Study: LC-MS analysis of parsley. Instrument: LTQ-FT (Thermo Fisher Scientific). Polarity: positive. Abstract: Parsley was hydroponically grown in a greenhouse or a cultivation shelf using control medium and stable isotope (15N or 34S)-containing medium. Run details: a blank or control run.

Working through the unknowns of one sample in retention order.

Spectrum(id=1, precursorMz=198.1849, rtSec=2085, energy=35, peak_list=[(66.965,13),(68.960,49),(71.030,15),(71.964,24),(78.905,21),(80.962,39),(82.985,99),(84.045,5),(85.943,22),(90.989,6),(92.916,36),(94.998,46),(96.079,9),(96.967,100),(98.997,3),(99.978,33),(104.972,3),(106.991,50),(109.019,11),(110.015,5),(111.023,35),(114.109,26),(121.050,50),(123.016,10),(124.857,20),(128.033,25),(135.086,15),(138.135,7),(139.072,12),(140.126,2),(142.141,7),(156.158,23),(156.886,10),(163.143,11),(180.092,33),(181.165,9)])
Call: Ion formula probably C12H24NO+. Much of the strong signal is not assigned to this ion.

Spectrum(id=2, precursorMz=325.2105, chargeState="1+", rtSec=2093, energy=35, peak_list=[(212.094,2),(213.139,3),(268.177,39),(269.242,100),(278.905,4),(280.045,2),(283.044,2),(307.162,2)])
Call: Ion formula probably C20H26N3O+. What was isolated is the M+1 isotope of that ion.

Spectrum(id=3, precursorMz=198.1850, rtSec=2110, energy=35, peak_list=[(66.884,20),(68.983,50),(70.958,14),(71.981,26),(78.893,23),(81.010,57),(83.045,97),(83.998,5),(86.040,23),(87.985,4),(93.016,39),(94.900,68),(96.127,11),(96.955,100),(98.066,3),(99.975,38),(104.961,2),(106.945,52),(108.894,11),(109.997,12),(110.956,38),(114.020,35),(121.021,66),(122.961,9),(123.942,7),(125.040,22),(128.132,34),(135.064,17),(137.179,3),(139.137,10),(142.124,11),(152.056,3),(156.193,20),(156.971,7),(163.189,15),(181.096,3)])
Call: Ion formula probably C12H24NO+. Much of the strong signal is not assigned to this ion.

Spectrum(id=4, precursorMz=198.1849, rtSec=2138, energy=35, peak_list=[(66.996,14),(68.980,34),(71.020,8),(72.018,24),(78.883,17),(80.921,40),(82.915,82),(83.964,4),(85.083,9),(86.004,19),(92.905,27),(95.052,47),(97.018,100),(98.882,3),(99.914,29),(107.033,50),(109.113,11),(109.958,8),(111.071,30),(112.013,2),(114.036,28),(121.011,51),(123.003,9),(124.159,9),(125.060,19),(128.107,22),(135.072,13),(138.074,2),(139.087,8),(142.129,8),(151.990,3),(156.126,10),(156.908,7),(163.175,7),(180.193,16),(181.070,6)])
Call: No annotation.

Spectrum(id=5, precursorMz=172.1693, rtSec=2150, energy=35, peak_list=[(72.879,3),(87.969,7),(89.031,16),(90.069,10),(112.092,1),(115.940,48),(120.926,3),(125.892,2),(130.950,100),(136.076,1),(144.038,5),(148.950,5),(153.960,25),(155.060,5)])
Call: Ion formula probably C10H22NO+. Much of the strong signal is not assigned to this ion. The spectrum may be mixed.

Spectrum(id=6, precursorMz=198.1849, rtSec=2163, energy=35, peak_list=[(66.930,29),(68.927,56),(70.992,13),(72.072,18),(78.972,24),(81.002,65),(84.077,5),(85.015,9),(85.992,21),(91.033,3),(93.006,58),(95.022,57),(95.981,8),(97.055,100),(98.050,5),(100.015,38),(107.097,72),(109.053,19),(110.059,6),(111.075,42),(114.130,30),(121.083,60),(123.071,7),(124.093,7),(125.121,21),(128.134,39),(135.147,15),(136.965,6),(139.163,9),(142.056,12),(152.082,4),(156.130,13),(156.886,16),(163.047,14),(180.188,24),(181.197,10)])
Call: Ion formula probably C12H24NO+. Much of the strong signal is not assigned to this ion.

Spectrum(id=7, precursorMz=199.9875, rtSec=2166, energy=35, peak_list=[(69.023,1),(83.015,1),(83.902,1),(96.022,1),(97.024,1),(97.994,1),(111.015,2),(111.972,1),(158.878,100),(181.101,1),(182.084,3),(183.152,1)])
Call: Likely inorganic or metal-containing ion. A better scan would help confirm this. The spectrum may be mixed.

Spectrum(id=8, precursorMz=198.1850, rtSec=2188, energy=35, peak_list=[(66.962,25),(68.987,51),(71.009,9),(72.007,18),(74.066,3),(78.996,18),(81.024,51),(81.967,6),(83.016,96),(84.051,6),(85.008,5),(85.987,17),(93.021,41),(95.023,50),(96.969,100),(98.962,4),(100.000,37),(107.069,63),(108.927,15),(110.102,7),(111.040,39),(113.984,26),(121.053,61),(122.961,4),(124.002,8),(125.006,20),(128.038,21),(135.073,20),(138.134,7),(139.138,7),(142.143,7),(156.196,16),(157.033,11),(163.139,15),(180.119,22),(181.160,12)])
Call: Ion formula probably C12H24NO+. Much of the strong signal is not assigned to this ion.

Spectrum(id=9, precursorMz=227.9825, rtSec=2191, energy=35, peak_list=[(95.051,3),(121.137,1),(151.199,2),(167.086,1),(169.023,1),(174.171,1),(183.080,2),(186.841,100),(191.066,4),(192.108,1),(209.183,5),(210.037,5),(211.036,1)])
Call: Likely inorganic or metal-containing ion. A better scan would help confirm this.

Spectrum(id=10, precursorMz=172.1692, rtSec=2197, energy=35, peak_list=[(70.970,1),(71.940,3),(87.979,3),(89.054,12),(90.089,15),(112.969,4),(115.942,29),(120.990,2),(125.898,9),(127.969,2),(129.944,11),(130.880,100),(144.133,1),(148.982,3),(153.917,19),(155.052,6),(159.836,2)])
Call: Ion formula probably C10H22NO+. A better scan would help confirm this. Much of the strong signal is not assigned to this ion.

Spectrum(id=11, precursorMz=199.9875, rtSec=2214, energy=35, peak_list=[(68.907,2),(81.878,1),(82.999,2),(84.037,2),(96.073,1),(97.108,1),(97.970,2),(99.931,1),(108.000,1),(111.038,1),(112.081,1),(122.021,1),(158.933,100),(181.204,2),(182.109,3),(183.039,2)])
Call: Likely inorganic or metal-containing ion. A better scan would help confirm this.

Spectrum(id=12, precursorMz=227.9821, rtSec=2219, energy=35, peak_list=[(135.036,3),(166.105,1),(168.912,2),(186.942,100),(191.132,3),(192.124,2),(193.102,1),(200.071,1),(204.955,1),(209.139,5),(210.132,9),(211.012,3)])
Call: Likely inorganic or metal-containing ion. A better scan would help confirm this.

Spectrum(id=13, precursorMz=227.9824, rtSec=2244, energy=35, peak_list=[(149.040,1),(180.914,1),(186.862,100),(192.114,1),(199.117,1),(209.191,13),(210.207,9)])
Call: Likely inorganic or metal-containing ion. A better scan would help confirm this.

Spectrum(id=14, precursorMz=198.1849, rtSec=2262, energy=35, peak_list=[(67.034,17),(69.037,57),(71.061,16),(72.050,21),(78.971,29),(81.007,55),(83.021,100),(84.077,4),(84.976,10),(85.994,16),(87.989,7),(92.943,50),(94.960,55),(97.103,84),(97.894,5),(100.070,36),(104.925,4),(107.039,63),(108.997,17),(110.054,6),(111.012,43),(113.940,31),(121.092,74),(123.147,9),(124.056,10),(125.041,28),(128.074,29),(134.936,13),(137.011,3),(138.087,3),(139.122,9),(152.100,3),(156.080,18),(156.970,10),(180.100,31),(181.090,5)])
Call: Ion formula probably C12H24NO+. Much of the strong signal is not assigned to this ion.

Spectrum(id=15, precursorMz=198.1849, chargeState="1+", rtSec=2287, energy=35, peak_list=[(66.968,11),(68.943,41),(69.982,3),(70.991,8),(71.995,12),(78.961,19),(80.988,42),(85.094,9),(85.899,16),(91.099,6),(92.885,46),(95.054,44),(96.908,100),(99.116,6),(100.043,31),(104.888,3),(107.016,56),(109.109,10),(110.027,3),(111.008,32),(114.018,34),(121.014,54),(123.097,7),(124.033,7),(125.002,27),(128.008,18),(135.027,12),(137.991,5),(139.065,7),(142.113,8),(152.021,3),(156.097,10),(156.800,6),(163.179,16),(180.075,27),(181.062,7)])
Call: Ion formula probably C12H24NO+. Much of the strong signal is not assigned to this ion. The spectrum may be mixed.

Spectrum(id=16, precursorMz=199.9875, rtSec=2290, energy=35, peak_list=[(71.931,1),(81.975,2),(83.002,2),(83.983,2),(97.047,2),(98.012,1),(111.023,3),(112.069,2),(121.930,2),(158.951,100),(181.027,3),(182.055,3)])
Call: Likely inorganic or metal-containing ion. A better scan would help confirm this.
